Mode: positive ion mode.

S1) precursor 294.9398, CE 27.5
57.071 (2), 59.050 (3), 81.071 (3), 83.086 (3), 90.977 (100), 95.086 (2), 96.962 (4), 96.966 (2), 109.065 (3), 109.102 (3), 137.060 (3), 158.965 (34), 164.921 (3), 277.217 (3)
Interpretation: Likely inorganic or metal-containing ion. Estimated probability 0.80. The spectrum may be mixed. tR 1026 s.

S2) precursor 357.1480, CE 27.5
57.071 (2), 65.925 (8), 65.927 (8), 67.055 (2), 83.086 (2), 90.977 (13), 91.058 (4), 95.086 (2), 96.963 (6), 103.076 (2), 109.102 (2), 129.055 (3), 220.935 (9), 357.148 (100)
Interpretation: Fragments with one fitting formula: 129.055 C6H9O3+, 109.102 C8H13+, 103.076 C5H11O2+, 95.086 C7H11+, 83.086 C6H11+, 67.055 C5H7+. tR 1026 s.

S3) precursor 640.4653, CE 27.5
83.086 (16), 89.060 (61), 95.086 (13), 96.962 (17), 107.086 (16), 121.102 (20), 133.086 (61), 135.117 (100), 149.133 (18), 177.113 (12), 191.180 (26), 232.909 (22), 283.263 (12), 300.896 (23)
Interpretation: Ion formula probably C32H66NO11+. The call may need more than this one scan. Estimated probability 0.79. tR 1021 s.
Peaks:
83.086 C6H11+
89.060 C4H9O2+
95.086 C7H11+
107.086 C8H11+
121.102 C9H13+
133.086 C6H13O3+
135.117 C10H15+
149.133 C11H17+
177.113 C8H17O4+
191.180 C14H23+
283.263 C18H35O2+

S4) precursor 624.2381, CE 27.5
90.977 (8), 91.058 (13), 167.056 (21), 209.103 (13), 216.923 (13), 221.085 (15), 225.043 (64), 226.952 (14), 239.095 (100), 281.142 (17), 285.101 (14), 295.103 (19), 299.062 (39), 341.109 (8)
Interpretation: Likely siloxane background ion. Estimated probability 0.95. tR 1021 s.

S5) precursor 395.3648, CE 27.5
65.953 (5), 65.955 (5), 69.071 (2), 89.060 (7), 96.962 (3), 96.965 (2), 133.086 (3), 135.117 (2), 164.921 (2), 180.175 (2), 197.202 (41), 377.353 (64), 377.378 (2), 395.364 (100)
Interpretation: Ion formula probably C24H47N2O2+. Estimated probability 0.78. tR 1025 s.
Peaks:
197.202 C12H25N2+
377.353 C24H45N2O+
395.364 C24H47N2O2+ (precursor)
Ranked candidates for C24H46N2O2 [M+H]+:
1,14-diazacyclohexacosane-2,15-dione, O=C1CCCCCCCCCCCNC(=O)CCCCCCCCCCCN1, p=35%
none of these, p=65%

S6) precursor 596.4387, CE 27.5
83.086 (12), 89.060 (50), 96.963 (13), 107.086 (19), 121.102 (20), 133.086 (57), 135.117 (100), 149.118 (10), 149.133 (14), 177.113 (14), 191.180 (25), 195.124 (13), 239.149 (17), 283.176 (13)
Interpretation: Ion formula probably C30H62NO10+. Estimated probability 0.52. tR 1026 s.
Peaks:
83.086 C6H11+
89.060 C4H9O2+
107.086 C8H11+
121.102 C9H13+
133.086 C6H13O3+
135.117 C10H15+
149.118 C7H17O3+
149.133 C11H17+
177.113 C8H17O4+
191.180 C14H23+
195.124 C8H19O5+
239.149 C10H23O6+
283.176 C12H27O7+

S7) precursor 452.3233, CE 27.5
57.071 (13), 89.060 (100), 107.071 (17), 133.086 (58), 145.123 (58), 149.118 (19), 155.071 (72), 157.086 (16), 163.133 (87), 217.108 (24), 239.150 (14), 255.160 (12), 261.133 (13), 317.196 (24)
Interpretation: Likely Bis[2-(2-butoxyethoxy)ethyl] hexandioate, CCCCOCCOCCOC(=O)CCCCC(=O)OCCOCCOCCCC (C22H42O8, [M+NH4]+). Estimated probability 0.72. tR 1029 s.
Peaks:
57.071 C4H9+ (*CCCC)
89.060 C4H9O2+
107.071 C4H11O3+
133.086 C6H13O3+
145.123 C8H17O2+ (*CCOCCOCCCC)
149.118 C7H17O3+
155.071 C8H11O3+
157.086 C8H13O3+
163.133 C8H19O3+ (*OCCOCCOCCCC)
217.108 C10H17O5+
239.150 C10H23O6+
Ranked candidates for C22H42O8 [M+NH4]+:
Bis[2-(2-butoxyethoxy)ethyl] hexandioate, CCCCOCCOCCOC(=O)CCCCC(=O)OCCOCCOCCCC, p=72%
none of these, p=28%

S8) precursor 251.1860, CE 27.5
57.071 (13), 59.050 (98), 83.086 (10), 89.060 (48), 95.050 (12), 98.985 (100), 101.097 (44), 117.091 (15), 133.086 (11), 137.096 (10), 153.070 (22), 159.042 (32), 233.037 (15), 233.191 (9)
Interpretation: C12H27O5+; most likely C12H26O5 as [M+H]+. No structure assigned. Estimated probability 0.96. The spectrum may be mixed. tR 1028 s.
Peaks:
57.071 C4H9+
59.050 C3H7O+
83.086 C6H11+
89.060 C4H9O2+
95.050 C6H7O+
101.097 C6H13O+
117.091 C6H13O2+
133.086 C6H13O3+
137.096 C9H13O+

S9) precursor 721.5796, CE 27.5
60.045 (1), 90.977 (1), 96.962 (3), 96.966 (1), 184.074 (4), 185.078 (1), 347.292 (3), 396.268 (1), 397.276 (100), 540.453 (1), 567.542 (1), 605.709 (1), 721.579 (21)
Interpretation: Ion formula probably C42H82NaO5S+. Another ion of the same compound would help confirm this. Estimated probability 0.71. tR 1028 s.
Peaks:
397.276 C21H42NaO3S+
721.579 C42H82NaO5S+ (precursor)

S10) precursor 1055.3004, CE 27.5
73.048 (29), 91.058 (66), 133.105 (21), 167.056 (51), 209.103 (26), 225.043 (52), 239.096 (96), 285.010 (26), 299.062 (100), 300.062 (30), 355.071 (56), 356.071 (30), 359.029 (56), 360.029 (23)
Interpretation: Likely siloxane background ion. Estimated probability 0.95. tR 1023 s.

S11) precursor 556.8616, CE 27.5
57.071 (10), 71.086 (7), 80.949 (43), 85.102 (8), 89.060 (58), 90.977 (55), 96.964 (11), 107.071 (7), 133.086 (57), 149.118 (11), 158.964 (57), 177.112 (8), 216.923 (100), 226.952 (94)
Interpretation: Likely inorganic or metal-containing ion. Estimated probability 0.80. tR 1029 s.

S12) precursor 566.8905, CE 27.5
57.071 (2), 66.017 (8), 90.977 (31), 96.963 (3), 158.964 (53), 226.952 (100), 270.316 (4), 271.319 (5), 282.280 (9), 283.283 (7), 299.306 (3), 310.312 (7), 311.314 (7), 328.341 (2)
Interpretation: Likely salt cluster ion: C8O8F12Na5+. Estimated probability 0.82. tR 1020 s.

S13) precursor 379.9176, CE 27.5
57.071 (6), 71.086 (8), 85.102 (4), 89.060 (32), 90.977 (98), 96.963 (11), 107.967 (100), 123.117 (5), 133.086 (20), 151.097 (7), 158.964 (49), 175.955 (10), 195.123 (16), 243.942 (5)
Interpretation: Likely salt cluster ion: C4H4NO11Na6+. Estimated probability 0.87. tR 1027 s.

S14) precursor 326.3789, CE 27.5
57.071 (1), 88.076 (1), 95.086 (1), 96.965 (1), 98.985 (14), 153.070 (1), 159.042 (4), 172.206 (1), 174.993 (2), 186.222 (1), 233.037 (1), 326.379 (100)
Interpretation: Ion formula probably C22H48N+. tR 1027 s.

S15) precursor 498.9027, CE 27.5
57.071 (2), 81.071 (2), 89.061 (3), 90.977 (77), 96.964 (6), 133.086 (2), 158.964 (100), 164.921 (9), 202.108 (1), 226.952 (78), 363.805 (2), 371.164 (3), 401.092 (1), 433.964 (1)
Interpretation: Likely inorganic or metal-containing ion. Estimated probability 0.80. tR 1022 s.

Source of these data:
Species: Homo sapiens
Mass spectrometer: Thermo Q Exactive Orbitrap
Study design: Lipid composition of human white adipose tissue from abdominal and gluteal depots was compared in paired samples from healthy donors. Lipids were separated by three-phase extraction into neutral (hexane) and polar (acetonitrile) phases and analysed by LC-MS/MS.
Sample metadata: extract: acetonitrile phase (polar lipids); material: adipose tissue; clinical group: healthy; chromatography: Reversed phase; Thermo Accucore C18 (150 x 2.1mm,2.6um); extraction phase: ACN
Study: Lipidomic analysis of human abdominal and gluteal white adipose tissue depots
